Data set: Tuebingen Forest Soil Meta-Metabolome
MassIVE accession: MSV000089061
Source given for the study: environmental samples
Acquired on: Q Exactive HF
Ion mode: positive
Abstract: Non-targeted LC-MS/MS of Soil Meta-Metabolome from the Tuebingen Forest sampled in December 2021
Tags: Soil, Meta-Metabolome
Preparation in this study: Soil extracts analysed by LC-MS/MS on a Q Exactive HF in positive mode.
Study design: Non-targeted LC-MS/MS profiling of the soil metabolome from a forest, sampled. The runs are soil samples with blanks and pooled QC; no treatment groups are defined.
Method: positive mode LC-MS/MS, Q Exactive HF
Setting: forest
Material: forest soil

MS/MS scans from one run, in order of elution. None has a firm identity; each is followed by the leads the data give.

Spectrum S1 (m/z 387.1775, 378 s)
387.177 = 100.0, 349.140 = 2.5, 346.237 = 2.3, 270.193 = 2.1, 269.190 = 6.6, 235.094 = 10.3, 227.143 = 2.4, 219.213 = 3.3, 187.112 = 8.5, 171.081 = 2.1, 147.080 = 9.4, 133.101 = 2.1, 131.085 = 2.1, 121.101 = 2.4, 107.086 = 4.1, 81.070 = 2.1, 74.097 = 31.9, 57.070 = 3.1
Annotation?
C20H28NaO6+; most likely C20H28O6 as [M+Na]+. No structure assigned.
Assigned peaks: 57.070 = C4H9+; 81.070 = C6H9+; 107.086 = C8H11+; 147.080 = C10H11O+; 171.081 = C12H11O+; 187.112 = C13H15O+; 227.143 = C16H19O+; 235.094 = C11H16NaO4+; 269.190 = C19H25O+; 387.177 = C20H28NaO6+ (precursor)

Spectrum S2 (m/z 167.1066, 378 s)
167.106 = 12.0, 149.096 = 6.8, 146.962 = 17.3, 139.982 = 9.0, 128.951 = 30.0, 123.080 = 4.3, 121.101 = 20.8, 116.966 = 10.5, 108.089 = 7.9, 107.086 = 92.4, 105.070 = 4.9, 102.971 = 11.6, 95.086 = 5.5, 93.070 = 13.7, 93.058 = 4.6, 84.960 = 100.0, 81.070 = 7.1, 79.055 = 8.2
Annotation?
C10H15O2+; most likely C10H14O2 as [M+H]+. No structure assigned. Much of the strong signal is not assigned to this ion.

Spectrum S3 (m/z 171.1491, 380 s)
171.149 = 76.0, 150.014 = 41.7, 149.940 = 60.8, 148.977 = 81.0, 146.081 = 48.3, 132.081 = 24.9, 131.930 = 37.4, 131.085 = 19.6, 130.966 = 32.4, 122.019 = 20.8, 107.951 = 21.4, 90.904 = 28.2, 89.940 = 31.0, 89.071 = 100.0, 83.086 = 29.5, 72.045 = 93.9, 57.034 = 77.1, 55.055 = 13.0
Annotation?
C9H19N2O+; most likely C9H18N2O as [M+H]+. No structure assigned. Much of the strong signal is not assigned to this ion.

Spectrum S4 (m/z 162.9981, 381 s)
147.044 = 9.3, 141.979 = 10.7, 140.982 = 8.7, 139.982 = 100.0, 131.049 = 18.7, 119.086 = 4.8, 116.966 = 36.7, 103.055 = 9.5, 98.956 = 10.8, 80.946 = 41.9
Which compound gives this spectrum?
Likely inorganic or metal-containing ion.

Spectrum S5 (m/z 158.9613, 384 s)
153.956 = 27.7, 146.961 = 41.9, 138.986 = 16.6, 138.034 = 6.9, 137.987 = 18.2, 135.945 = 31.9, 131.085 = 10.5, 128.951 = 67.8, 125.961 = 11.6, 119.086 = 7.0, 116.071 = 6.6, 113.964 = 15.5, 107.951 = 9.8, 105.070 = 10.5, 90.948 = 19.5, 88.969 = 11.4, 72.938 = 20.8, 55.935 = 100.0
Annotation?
Likely inorganic or metal-containing ion.

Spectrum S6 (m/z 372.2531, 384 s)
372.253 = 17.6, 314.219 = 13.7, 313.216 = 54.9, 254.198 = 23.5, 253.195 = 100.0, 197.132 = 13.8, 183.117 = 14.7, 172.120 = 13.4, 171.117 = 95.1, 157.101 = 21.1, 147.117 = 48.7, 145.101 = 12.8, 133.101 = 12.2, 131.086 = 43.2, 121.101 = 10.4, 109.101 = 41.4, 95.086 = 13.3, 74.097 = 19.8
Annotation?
C23H34NO3+; most likely C23H33NO3 as [M+H]+. No structure assigned.
Assigned peaks: 74.097 = C4H12N+; 95.086 = C7H11+; 109.101 = C8H13+; 157.101 = C12H13+; 183.117 = C14H15+; 197.132 = C15H17+; 253.195 = C19H25+; 313.216 = C21H29O2+; 372.253 = C23H34NO3+ (precursor)

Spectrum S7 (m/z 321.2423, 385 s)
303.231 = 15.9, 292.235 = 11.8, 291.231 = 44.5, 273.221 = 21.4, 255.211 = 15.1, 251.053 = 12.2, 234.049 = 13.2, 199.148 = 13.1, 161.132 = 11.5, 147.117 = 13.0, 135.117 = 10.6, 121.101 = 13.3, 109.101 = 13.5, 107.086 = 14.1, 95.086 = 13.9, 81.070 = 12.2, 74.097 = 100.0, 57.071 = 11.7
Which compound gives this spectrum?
C20H33O3+; most likely C20H32O3 as [M+H]+. No structure assigned.
Assigned peaks: 57.071 = C4H9+; 81.070 = C6H9+; 95.086 = C7H11+; 107.086 = C8H11+; 109.101 = C8H13+; 161.132 = C12H17+; 255.211 = C19H27+; 273.221 = C19H29O+; 291.231 = C19H31O2+

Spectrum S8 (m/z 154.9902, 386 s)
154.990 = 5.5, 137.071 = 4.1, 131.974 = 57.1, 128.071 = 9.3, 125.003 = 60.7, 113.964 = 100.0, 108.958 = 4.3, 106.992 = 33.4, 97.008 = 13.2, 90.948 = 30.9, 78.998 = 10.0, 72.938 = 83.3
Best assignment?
Likely iron adduct ion: FeC4H7N2O+.

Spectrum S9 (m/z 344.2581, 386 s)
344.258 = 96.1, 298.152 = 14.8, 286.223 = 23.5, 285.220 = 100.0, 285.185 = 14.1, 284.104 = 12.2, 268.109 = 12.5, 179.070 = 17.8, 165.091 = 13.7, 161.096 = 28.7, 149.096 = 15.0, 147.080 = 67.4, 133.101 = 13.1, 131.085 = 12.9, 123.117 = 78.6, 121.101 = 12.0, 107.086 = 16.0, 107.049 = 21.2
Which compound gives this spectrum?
C22H34NO2+; most likely C22H33NO2 as [M+H]+. No structure assigned.
Assigned peaks: 107.049 = C7H7O+; 107.086 = C8H11+; 123.117 = C9H15+; 147.080 = C10H11O+; 161.096 = C11H13O+; 165.091 = C10H13O2+; 285.185 = C19H25O2+; 344.258 = C22H34NO2+ (precursor)

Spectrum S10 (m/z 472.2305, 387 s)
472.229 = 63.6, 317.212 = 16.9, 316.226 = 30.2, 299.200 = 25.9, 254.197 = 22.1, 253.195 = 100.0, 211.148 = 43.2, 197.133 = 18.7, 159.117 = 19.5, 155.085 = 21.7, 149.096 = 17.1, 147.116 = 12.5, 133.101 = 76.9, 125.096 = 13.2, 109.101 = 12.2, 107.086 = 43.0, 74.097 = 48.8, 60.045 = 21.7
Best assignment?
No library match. No formula scored well. Low-mass fragments fit 125.096 C8H13O+, 109.101 C8H13+, 107.086 C8H11+, 74.097 C4H12N+.

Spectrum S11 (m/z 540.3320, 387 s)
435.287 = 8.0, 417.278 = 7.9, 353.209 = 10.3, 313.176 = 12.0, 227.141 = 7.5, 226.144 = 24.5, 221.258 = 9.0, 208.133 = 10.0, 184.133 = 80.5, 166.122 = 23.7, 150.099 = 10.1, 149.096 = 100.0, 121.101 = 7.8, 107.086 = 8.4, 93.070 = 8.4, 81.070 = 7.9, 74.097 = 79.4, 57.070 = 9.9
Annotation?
Ion formula probably C32H46NO6+. This ion alone may not settle the call.
Assigned peaks: 57.070 = C4H9+; 74.097 = C4H12N+; 81.070 = C6H9+; 93.070 = C7H9+; 107.086 = C8H11+; 166.122 = C10H16NO+; 184.133 = C10H18NO2+; 208.133 = C12H18NO2+; 226.144 = C12H20NO3+

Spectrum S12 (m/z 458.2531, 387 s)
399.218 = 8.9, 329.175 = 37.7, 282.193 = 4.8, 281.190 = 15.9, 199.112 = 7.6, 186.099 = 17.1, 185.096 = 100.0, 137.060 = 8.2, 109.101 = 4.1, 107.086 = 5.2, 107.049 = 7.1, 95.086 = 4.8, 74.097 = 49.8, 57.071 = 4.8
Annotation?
Ion formula probably C26H36NO6+.
Assigned peaks: 57.071 = C4H9+; 95.086 = C7H11+; 107.049 = C7H7O+; 107.086 = C8H11+; 109.101 = C8H13+; 137.060 = C8H9O2+; 185.096 = C13H13O+; 199.112 = C14H15O+; 281.190 = C20H25O+; 329.175 = C20H25O4+

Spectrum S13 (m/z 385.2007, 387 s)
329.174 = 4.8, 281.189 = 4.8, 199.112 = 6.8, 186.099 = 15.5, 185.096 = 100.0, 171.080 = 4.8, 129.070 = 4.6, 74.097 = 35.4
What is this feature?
C23H29O5+; most likely C23H28O5 as [M+H]+. No structure assigned.
Assigned peaks: 129.070 = C10H9+; 171.080 = C12H11O+; 185.096 = C13H13O+; 199.112 = C14H15O+; 281.189 = C20H25O+; 329.174 = C20H25O4+

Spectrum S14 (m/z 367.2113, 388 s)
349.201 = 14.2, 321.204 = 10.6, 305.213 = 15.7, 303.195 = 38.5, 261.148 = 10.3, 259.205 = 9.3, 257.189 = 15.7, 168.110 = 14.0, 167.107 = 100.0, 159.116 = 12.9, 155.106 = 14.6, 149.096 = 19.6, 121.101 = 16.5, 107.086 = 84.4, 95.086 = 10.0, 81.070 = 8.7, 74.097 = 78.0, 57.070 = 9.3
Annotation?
C20H31O6+; most likely C20H30O6 as [M+H]+. No structure assigned.
Assigned peaks: 57.070 = C4H9+; 81.070 = C6H9+; 95.086 = C7H11+; 107.086 = C8H11+; 155.106 = C9H15O2+; 167.107 = C10H15O2+; 257.189 = C18H25O+; 259.205 = C18H27O+; 303.195 = C19H27O3+; 349.201 = C20H29O5+

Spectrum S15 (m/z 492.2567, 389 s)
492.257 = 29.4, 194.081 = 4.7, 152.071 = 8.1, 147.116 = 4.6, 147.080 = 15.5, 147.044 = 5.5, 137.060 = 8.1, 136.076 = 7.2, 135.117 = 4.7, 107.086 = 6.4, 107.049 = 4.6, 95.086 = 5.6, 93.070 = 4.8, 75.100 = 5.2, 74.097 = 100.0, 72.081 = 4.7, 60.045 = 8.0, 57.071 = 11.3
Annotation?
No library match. No formula scored well. Low-mass fragments fit 152.071 C8H10NO2+, 147.080 C10H11O+, 137.060 C8H9O2+, 136.076 C8H10NO+, 107.086 C8H11+, 95.086 C7H11+.

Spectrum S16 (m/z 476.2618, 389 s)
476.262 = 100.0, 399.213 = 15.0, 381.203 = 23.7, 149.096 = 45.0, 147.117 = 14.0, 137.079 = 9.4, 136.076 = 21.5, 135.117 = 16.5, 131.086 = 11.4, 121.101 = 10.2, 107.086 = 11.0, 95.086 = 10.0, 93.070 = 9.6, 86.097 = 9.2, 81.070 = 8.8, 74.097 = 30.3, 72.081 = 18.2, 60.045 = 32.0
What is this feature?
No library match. No formula scored well. Low-mass fragments fit 136.076 C8H10NO+, 107.086 C8H11+, 95.086 C7H11+, 93.070 C7H9+.

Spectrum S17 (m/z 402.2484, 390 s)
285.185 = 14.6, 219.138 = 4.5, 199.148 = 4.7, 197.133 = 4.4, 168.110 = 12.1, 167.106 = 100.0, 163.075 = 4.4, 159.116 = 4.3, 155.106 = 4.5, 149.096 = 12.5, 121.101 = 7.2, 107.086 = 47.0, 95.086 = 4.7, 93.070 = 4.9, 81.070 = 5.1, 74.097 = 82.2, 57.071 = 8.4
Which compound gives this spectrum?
Ion formula probably C20H36NO7+.
Assigned peaks: 57.071 = C4H9+; 81.070 = C6H9+; 93.070 = C7H9+; 95.086 = C7H11+; 107.086 = C8H11+; 155.106 = C9H15O2+; 163.075 = C10H11O2+; 167.106 = C10H15O2+; 197.133 = C15H17+; 199.148 = C15H19+; 219.138 = C14H19O2+; 285.185 = C19H25O2+

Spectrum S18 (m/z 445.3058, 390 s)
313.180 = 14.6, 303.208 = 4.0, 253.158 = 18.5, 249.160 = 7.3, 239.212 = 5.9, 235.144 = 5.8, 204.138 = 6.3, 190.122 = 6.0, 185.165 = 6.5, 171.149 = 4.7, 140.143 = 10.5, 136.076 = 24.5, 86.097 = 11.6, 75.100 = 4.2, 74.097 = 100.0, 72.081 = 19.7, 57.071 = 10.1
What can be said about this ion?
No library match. No formula scored well. Low-mass fragments fit 140.143 C9H18N+, 136.076 C8H10NO+, 86.097 C5H12N+.

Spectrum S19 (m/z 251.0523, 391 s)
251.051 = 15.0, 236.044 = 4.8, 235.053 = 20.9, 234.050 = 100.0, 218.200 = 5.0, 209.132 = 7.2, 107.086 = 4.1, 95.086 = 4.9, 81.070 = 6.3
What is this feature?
Ion formula probably C10H12NaO6+.
Assigned peaks: 81.070 = C6H9+; 95.086 = C7H11+; 234.050 = C10H11NaO5+•; 251.051 = C10H12NaO6+ (precursor)

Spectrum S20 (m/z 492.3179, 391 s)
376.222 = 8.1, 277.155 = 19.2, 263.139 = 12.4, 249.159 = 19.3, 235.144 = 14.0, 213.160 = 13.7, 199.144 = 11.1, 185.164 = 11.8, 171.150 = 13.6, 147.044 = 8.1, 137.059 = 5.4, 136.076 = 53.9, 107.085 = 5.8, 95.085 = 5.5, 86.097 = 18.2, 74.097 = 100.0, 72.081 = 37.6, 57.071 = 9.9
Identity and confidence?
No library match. No formula scored well. Low-mass fragments fit 171.150 C9H19N2O+, 136.076 C8H10NO+, 107.085 C8H11+, 95.085 C7H11+.

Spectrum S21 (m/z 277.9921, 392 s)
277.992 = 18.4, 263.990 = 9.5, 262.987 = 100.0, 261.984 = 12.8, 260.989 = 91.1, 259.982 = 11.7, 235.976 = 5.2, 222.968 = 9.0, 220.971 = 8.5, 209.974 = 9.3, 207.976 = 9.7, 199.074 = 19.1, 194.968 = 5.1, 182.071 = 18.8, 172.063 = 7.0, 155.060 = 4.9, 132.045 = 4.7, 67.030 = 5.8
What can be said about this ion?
C11H9BrN3O+; most likely C11H8BrN3O as [M+H]+. No structure assigned.
Assigned peaks: 67.030 = C3H3N2+; 132.045 = C8H6NO+; 155.060 = C10H7N2+; 182.071 = C11H8N3+; 199.074 = C11H9N3O+•; 207.976 = C9H7BrN+; 220.971 = C9H6BrN2+; 259.982 = C11H7BrN3+; 260.989 = C11H8BrN3+•; 277.992 = C11H9BrN3O+ (precursor)

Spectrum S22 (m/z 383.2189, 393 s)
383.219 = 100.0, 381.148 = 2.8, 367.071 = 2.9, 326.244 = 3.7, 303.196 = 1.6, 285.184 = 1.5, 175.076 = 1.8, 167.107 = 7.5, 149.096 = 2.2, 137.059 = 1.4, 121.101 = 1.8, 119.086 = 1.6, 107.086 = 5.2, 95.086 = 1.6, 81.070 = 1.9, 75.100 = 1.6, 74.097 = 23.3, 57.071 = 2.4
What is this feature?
Ion formula probably C22H32NaO4+. This ion alone may not settle the call.

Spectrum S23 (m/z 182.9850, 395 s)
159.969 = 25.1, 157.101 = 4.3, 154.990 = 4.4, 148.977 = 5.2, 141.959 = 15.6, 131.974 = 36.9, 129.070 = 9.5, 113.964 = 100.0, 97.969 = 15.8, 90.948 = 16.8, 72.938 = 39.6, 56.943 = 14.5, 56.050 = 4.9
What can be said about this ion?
Likely inorganic or metal-containing ion.

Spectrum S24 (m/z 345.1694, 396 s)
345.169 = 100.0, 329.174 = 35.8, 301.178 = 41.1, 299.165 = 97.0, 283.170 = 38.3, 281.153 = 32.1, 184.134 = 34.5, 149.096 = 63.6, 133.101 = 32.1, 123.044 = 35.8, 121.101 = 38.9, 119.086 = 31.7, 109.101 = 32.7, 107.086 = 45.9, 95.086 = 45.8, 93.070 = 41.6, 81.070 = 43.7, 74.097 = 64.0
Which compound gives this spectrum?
C20H25O5+; most likely C20H24O5 as [M+H]+. No structure assigned.
Structure candidates for C20H24O5 [M+H]+, most likely first: CC1CCC2(C)C3(C)CCC2(OC3=O)C12CC(c1ccoc1)OC2=O (32%); other (68%)
Assigned peaks: 81.070 = C6H9+; 93.070 = C7H9+; 95.086 = C7H11+; 107.086 = C8H11+; 109.101 = C8H13+; 119.086 = C9H11+; 123.044 = C7H7O2+; 281.153 = C19H21O2+; 283.170 = C19H23O2+; 299.165 = C19H23O3+; 345.169 = C20H25O5+ (precursor)

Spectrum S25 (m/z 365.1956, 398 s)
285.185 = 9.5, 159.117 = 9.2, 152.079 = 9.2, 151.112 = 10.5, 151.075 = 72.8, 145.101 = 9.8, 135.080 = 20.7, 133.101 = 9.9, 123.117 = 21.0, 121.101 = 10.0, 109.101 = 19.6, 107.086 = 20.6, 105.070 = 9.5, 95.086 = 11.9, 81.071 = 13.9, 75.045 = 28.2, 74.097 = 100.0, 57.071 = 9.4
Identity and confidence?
C20H29O6+; most likely C20H28O6 as [M+H]+. No structure assigned.
Assigned peaks: 57.071 = C4H9+; 75.045 = C3H7O2+; 81.071 = C6H9+; 95.086 = C7H11+; 105.070 = C8H9+; 107.086 = C8H11+; 109.101 = C8H13+; 123.117 = C9H15+; 135.080 = C9H11O+; 151.075 = C9H11O2+; 151.112 = C10H15O+; 285.185 = C19H25O2+
